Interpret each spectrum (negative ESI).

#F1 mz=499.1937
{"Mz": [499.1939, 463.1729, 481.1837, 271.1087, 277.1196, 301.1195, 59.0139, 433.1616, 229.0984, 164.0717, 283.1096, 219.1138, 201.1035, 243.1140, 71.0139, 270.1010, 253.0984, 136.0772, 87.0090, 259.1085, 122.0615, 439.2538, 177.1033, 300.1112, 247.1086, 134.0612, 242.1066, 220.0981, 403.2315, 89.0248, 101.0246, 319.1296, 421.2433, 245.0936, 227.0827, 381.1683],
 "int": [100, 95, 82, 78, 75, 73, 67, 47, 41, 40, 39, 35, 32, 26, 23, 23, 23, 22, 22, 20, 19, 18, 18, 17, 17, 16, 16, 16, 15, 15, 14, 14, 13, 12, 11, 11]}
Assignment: Ranked ion formulas (unconfirmed): C22H31N2O11- (95% of fragment height); C23H35N2O6S2- (100% of fragment height). If right, neutral C22H32N2O11, [M-H]-. Under C22H31N2O11-: fragment formulas: 481.1837 C22H29N2O10-, 463.1729 C22H27N2O9-. Neutral losses: H2O to 481.1837, 2 H2O to 463.1729, C6H12O6 to 319.1296. Energy setting: 27.5.

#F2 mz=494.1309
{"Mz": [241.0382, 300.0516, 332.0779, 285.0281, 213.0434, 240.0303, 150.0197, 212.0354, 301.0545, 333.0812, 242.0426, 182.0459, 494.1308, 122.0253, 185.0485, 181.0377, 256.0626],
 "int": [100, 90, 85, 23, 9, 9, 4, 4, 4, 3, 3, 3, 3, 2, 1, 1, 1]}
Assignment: Tentatively COC(=O)c1ccc(O)c(OC)c1NC(=O)c1cc(O)ccc1OC1OC(CO)C(O)C(O)C1O or a related isomer (C22H25NO12, [M-H]-). (p = 0.51). Energy setting: 27.5.

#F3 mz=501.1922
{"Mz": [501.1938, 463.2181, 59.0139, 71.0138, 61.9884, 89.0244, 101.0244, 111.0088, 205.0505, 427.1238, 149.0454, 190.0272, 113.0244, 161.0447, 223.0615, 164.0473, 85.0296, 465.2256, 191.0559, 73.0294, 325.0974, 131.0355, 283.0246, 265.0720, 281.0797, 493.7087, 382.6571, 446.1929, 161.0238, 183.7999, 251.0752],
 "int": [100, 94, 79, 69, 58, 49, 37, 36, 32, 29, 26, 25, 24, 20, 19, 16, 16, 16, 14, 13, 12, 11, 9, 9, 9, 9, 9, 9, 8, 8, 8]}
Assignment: Fragments with one fitting formula: 113.0244 C5H5O3-, 111.0088 C5H3O3-, 101.0244 C4H5O3-, 89.0244 C3H5O3-, 85.0296 C4H5O2-, 73.0294 C3H5O2-, 71.0138 C3H3O2-, 59.0139 C2H3O2-. Possible markers: 113.0244 (hexuronic acid or hexose fragment), 89.0244 (lactate). Energy setting: 27.5.

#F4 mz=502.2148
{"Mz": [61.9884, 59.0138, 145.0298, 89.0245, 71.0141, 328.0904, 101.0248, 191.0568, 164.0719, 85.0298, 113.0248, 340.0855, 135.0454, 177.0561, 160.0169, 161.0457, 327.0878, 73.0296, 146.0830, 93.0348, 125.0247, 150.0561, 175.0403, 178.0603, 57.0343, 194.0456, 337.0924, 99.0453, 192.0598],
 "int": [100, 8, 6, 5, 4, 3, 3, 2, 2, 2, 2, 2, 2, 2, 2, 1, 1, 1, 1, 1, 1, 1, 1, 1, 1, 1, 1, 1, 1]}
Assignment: Ranked ion formulas (unconfirmed): C19H36NO14- (94% of fragment height). Fragments with one fitting formula: 59.0138 C2H3O2-. Energy setting: 27.5.

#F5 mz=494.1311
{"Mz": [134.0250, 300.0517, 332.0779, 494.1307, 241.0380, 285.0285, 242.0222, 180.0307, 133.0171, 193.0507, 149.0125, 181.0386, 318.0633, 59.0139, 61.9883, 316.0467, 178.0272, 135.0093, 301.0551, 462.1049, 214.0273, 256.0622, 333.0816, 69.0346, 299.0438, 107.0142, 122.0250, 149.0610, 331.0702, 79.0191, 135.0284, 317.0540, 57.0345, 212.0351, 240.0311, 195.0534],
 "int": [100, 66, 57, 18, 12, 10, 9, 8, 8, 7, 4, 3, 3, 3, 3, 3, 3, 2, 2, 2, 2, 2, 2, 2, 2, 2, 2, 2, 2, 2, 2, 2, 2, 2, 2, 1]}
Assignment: Tentatively COC(=O)c1ccc(O)c(OC)c1NC(=O)c1cc(O)ccc1OC1OC(CO)C(O)C(O)C1O or a related isomer (C22H25NO12, [M-H]-). (p = 0.51). Energy setting: 27.5.

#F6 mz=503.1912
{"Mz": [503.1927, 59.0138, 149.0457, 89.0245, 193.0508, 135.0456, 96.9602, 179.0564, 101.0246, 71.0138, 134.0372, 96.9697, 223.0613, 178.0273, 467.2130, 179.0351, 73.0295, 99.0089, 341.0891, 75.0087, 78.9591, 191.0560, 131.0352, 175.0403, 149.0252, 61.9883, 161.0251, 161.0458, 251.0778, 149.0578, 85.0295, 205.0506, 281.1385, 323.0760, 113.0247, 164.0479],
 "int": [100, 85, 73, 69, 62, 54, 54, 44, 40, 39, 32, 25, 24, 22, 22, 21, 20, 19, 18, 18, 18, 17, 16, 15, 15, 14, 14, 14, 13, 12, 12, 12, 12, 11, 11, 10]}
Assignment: Ranked ion formulas (unconfirmed): C26H31O10- (82% of fragment height). Fragments with one fitting formula: 131.0352 C5H7O4-, 101.0246 C4H5O3-, 99.0089 C4H3O3-, 89.0245 C3H5O3-, 75.0087 C2H3O3-, 73.0295 C3H5O2-, 71.0138 C3H3O2-, 59.0138 C2H3O2-. Possible markers: 89.0245 (lactate). Energy setting: 27.5.

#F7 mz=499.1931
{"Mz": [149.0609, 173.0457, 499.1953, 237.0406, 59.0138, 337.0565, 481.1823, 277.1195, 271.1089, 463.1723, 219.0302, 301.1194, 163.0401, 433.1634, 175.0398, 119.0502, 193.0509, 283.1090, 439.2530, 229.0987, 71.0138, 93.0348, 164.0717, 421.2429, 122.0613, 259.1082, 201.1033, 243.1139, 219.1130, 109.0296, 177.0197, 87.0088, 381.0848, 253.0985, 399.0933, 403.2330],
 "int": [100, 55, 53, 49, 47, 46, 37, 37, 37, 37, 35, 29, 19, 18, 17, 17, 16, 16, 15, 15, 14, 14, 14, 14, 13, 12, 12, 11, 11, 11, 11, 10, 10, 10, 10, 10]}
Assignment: Ranked ion formulas (unconfirmed): C22H31N2O11- (93% of fragment height). If right, neutral C22H32N2O11, [M-H]-. Under C22H31N2O11-: main product ions: 237.0406 C11H9O6-, 173.0457 C7H9O5-, 149.0609 C9H9O2-. Neutral losses: H2O to 481.1823, 2 H2O to 463.1723. Energy setting: 27.5.

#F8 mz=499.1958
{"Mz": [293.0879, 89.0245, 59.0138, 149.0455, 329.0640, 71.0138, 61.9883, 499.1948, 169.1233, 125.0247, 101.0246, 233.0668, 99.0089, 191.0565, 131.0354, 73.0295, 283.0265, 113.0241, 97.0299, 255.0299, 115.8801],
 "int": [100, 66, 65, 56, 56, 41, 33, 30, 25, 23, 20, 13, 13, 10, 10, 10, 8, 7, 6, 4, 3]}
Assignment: Fragments with one fitting formula: 125.0247 C6H5O3-, 113.0241 C5H5O3-, 101.0246 C4H5O3-, 99.0089 C4H3O3-, 89.0245 C3H5O3-, 73.0295 C3H5O2-, 71.0138 C3H3O2-, 59.0138 C2H3O2-. Possible markers: 89.0245 (lactate). Energy setting: 27.5.

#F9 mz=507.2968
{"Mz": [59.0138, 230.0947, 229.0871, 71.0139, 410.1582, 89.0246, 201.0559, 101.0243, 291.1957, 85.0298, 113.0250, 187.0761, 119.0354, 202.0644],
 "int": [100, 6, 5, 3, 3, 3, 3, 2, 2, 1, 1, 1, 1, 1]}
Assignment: Likely formula C28H44O8 ([M-H]-, ion C28H43O8-). (p = 0.81). Energy setting: 27.5.

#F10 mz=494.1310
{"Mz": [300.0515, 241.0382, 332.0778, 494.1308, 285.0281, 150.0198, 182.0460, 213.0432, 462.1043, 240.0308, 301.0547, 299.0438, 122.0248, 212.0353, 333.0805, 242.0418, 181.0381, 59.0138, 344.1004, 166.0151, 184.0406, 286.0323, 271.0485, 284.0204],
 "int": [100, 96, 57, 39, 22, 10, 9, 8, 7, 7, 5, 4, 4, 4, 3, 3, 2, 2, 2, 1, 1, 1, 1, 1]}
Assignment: Tentatively COC(=O)c1ccc(O)c(OC)c1NC(=O)c1cc(O)ccc1OC1OC(CO)C(O)C(O)C1O or a related isomer (C22H25NO12, [M-H]-). (p = 0.51). Energy setting: 27.5.

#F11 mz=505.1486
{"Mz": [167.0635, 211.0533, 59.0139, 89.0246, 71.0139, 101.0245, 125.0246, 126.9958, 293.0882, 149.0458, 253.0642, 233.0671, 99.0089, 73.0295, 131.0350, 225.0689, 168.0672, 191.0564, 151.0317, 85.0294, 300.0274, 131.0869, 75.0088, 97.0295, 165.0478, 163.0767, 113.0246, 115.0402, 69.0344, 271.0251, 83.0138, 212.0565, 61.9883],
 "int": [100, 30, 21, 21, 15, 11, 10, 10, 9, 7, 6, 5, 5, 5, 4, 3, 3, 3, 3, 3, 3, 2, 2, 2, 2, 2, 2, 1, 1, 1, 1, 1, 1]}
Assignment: Ranked ion formulas (unconfirmed): C21H30O12P- (97% of fragment height). If right, neutral C21H31O12P, [M-H]-. Under C21H30O12P-: main product ions: 211.0533 C10H12O3P-, 89.0246 C3H5O3-, 59.0139 C2H3O2-. Energy setting: 27.5.

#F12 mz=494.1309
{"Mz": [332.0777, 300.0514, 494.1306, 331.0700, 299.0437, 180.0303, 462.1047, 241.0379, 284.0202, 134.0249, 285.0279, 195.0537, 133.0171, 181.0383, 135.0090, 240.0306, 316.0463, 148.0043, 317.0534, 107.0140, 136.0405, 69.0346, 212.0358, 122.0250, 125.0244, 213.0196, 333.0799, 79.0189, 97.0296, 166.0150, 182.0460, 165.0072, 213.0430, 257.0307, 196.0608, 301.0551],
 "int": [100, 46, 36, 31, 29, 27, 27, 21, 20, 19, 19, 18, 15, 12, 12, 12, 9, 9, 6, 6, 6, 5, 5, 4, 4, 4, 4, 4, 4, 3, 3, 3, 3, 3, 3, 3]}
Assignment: Tentatively COC(=O)c1ccc(O)c(OC)c1NC(=O)c1cc(O)ccc1OC1OC(CO)C(O)C(O)C1O or a related isomer (C22H25NO12, [M-H]-). (p = 0.51). Energy setting: 27.5.

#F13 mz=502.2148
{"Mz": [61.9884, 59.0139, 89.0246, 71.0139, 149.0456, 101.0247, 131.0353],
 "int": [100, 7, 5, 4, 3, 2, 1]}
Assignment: Ranked ion formulas (unconfirmed): C19H36NO14- (100% of fragment height). Fragments with one fitting formula: 59.0139 C2H3O2-. Energy setting: 27.5.

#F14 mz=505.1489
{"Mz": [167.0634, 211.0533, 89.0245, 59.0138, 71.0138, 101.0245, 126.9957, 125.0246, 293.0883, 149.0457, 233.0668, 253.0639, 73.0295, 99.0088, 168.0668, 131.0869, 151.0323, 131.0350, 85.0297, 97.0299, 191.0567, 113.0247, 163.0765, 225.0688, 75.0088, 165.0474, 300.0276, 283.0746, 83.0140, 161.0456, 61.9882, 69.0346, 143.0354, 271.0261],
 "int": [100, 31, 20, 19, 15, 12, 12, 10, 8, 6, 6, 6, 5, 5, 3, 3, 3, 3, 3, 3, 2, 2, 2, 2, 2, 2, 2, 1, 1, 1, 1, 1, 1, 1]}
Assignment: Ranked ion formulas (unconfirmed): C21H30O12P- (97% of fragment height). Fragments with one fitting formula: 125.0246 C6H5O3-, 101.0245 C4H5O3-, 89.0245 C3H5O3-, 73.0295 C3H5O2-, 71.0138 C3H3O2-, 59.0138 C2H3O2-. Possible markers: 89.0245 (lactate). Energy setting: 27.5.

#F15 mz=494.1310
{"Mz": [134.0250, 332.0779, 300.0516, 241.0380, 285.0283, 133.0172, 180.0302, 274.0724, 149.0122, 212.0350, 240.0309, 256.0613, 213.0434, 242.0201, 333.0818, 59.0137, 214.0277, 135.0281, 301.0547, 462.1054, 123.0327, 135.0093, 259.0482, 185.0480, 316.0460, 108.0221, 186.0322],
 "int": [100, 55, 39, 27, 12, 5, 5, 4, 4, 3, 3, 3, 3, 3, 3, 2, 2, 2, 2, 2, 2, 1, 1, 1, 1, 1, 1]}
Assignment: Tentatively COC(=O)c1ccc(O)c(OC)c1NC(=O)c1cc(O)ccc1OC1OC(CO)C(O)C(O)C1O or a related isomer (C22H25NO12, [M-H]-). (p = 0.51). Energy setting: 27.5.

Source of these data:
Species named by the depositors: Aconitum carmichaelii
MS platform: Q Exactive
Data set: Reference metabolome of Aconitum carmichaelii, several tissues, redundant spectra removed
